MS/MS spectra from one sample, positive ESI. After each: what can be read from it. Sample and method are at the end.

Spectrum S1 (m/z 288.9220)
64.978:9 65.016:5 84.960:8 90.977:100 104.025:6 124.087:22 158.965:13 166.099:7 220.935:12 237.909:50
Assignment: Reads as inorganic or metal-containing ion. Retention 1045 s.

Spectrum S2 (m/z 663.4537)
57.070:25[C4H9+ (*C(C)(C)C)] 110.954:5 235.009:6 259.129:5 327.080:26 383.139:40[C22H24O4P+] 439.203:60[C26H32O4P+] 440.207:9 488.015:6 495.267:100[C30H40O4P+] 496.269:19 551.330:57[C34H48O4P+] 607.393:11[C38H56O4P+ loss of C4H8] 608.398:7
Assignment: Likely Tris(2,4-di-tert-butylphenyl)phosphate, CC(C)(C)c1ccc(OP(=O)(Oc2ccc(C(C)(C)C)cc2C(C)(C)C)Oc2ccc(C(C)(C)C)cc2C(C)(C)C)c(C(C)(C)C)c1 (C42H63O4P, [M+H]+). Retention 1036 s.
Chance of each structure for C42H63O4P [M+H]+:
Tris(2,4-di-tert-butylphenyl)phosphate, CC(C)(C)c1ccc(OP(=O)(Oc2ccc(C(C)(C)C)cc2C(C)(C)C)Oc2ccc(C(C)(C)C)cc2C(C)(C)C)c(C(C)(C)C)c1 (81%)
not listed (19%)

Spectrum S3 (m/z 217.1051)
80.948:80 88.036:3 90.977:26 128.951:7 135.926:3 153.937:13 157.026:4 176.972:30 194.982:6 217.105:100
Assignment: Reads as inorganic or metal-containing ion. Retention 1058 s.

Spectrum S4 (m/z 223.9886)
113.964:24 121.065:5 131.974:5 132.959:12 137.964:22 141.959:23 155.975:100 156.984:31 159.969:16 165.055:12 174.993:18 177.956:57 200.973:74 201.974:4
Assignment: Reads as inorganic or metal-containing ion. Retention 1041 s.

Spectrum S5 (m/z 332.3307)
58.066:10[C3H8N+] 91.054:54[C7H7+] 128.954:5 149.060:8 149.916:4 177.079:4 181.008:4 240.269:30[C16H34N+ loss of C7H8] 268.874:6 285.854:4 308.869:8 316.285:4 332.331:100[C23H42N+ (precursor)]
Assignment: Likely Benzyl-dimethyl-tetradecylammonium, CCCCCCCCCCCCCC[N+](C)(C)Cc1ccccc1 or a close isomer (C23H42N, [M]+). This scan alone may not settle the call. Retention 1056 s.
Chance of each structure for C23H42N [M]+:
Benzyl-dimethyl-tetradecylammonium, CCCCCCCCCCCCCC[N+](C)(C)Cc1ccccc1 (80%)
not listed (20%)

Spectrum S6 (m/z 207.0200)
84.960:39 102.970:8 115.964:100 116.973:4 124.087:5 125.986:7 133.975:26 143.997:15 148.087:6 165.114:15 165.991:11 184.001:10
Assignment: Reads as inorganic or metal-containing ion. Retention 1061 s.

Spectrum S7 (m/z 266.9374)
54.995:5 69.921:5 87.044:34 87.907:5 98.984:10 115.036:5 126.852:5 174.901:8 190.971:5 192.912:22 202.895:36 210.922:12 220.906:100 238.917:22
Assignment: Reads as inorganic or metal-containing ion. Retention 1032 s.

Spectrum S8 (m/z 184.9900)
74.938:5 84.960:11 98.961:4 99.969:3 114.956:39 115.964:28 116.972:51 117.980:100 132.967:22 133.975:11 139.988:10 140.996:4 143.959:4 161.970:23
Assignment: Reads as inorganic or metal-containing ion. Retention 1048 s.

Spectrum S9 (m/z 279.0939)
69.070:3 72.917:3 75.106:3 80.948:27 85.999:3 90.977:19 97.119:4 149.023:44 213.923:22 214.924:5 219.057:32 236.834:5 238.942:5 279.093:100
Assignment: Best ion formula, uncertain: C18H16OP+. Some main peaks are unassigned, so the spectrum may be mixed. Retention 1056 s.

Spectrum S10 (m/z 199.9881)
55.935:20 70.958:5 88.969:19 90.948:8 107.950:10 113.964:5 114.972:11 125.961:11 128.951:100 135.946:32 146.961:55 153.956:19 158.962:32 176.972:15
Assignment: Reads as inorganic or metal-containing ion. Retention 1042 s.

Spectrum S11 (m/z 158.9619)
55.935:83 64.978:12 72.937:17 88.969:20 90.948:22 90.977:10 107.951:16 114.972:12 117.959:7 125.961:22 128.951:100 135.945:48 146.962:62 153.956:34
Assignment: Reads as inorganic or metal-containing ion. Retention 1039 s.

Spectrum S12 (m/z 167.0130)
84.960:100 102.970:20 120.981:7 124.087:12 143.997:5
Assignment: Reads as inorganic or metal-containing ion. Retention 1048 s.

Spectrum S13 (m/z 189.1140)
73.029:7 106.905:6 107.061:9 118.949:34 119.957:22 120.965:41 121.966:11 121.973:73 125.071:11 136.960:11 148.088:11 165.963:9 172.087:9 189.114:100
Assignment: Reads as inorganic or metal-containing ion. This scan alone may not settle the call. Retention 1059 s.

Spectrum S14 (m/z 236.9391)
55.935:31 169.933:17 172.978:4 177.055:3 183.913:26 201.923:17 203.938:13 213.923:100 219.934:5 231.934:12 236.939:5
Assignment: Reads as inorganic or metal-containing ion. Retention 1031 s.

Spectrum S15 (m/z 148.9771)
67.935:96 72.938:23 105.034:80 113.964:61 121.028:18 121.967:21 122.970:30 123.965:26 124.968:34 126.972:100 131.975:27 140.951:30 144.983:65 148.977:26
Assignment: Reads as inorganic or metal-containing ion. Retention 1036 s.

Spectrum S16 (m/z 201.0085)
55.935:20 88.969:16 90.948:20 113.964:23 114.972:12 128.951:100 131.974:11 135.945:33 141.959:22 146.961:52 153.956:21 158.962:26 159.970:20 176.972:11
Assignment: Reads as inorganic or metal-containing ion. Retention 1062 s.

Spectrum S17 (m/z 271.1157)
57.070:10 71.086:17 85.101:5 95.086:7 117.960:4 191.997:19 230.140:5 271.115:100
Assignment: No annotation. Retention 1041 s.

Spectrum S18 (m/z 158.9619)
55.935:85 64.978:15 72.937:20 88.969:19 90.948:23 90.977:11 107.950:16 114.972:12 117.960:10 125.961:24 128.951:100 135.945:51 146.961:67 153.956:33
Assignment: Reads as inorganic or metal-containing ion. Retention 1061 s.

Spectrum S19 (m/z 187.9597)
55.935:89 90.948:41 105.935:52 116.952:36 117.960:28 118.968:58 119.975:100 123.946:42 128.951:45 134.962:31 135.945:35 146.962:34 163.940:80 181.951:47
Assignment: Reads as inorganic or metal-containing ion. Retention 1026 s.

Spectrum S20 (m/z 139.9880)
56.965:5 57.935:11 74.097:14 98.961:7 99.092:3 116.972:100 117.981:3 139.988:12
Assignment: Probably not a sample metabolite as such: nickel adduct ion, NiC4H6N2+. Retention 1060 s.

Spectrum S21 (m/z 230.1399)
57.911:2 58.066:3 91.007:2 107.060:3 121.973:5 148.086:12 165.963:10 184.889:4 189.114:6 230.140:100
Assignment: The ion is C12H16N5+. This scan alone may not settle the call. Retention 1036 s.

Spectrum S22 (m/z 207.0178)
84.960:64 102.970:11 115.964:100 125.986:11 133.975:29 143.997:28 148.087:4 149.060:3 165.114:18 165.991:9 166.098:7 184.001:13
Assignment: Reads as inorganic or metal-containing ion. Retention 1029 s.

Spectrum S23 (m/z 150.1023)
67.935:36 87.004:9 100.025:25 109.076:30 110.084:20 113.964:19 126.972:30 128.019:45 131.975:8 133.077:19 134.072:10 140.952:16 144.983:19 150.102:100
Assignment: Best ion formula, uncertain: C8H12N3+. Retention 1044 s.

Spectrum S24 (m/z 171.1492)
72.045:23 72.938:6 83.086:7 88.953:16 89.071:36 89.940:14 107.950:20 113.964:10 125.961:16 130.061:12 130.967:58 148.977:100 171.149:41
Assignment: Best ion formula, uncertain: C9H19N2O+. Some main peaks are unassigned, so the spectrum may be mixed. Retention 1052 s.

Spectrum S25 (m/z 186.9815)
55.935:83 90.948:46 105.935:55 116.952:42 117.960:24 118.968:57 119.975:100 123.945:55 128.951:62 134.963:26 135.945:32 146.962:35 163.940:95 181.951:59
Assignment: Reads as inorganic or metal-containing ion. Retention 1035 s.

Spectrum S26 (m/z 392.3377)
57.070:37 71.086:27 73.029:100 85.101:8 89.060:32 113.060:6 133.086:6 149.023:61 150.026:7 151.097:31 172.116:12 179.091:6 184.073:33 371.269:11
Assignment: No confident match or formula. Retention 1060 s.

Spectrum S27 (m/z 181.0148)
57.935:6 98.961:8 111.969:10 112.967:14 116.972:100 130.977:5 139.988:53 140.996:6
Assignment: Reads as inorganic or metal-containing ion. Retention 1049 s.

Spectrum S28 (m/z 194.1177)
58.066:17[C3H8N+] 107.049:2[C7H7O+ loss of C4H9NO] 116.968:2 130.967:3 135.044:52[C8H7O2+ loss of C3H9N] 136.048:3 148.977:4 194.118:100[C11H16NO2+ (precursor)]
Assignment: Tentatively (4-carboxyphenyl)methyl-trimethylazanium, C[N+](C)(C)Cc1ccc(C(=O)O)cc1 (C11H16NO2, [M]+). Retention 1040 s.
Chance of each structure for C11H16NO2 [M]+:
(4-carboxyphenyl)methyl-trimethylazanium, C[N+](C)(C)Cc1ccc(C(=O)O)cc1 (57%)
(3-carboxyphenyl)methyl-trimethylazanium, C[N+](C)(C)Cc1cccc(C(=O)O)c1 (6%)
not listed (37%)

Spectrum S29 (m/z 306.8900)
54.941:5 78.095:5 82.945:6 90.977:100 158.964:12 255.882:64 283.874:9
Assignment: Reads as inorganic or metal-containing ion. Retention 1048 s.

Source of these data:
Instrument: Q-Exactive plus
Study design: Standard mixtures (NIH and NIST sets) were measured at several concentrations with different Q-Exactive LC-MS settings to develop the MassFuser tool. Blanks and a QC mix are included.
Run type: standard
Method: MS1 resolution 17K, TOP4
Dose: 0.01 relative concentration
Material: NIST standard mixture
Data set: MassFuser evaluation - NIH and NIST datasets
